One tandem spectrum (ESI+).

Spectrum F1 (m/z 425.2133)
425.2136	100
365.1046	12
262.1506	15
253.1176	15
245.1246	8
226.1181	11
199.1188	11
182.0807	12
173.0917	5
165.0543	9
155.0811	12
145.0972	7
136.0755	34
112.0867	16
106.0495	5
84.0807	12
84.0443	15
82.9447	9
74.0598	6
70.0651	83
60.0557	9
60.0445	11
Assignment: Main product ions: 262.1506 C9H20N5O4+, 253.1176 C12H17N2O4+, 136.0755 C8H10NO+, 112.0867 C5H10N3+, 84.0443 C4H6NO+, 70.0651 C4H8N+. Likely formula C18H28N6O6 ([M+H]+, ion C18H29N6O6+). Confidence 0.77. Eluted at 0.4 min.
Ranked candidates for C18H28N6O6 [M+H]+: Arg-Tyr-Ser, NC(N)=NCCCC(N)C(=O)NC(Cc1ccc(O)cc1)C(=O)NC(CO)C(=O)O: 0.16; Arg-Ser-Tyr, NC(N)=NCCCC(N)C(=O)NC(CO)C(=O)NC(Cc1ccc(O)cc1)C(=O)O: 0.15; Ser-Arg-Tyr, NC(N)=NCCCC(NC(=O)C(N)CO)C(=O)NC(Cc1ccc(O)cc1)C(=O)O: 0.11; Tyr-Ser-Arg, NC(N)=NCCCC(NC(=O)C(CO)NC(=O)C(N)Cc1ccc(O)cc1)C(=O)O: 0.07; Tyr-Arg-Ser, NC(N)=NCCCC(NC(=O)C(N)Cc1ccc(O)cc1)C(=O)NC(CO)C(=O)O: 0.06; not listed: 0.45

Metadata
Species: Mus musculus
MS platform: Q Exactive
This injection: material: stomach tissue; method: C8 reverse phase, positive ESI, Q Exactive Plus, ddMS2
Dataset: Mice GIMap Stomach Positive
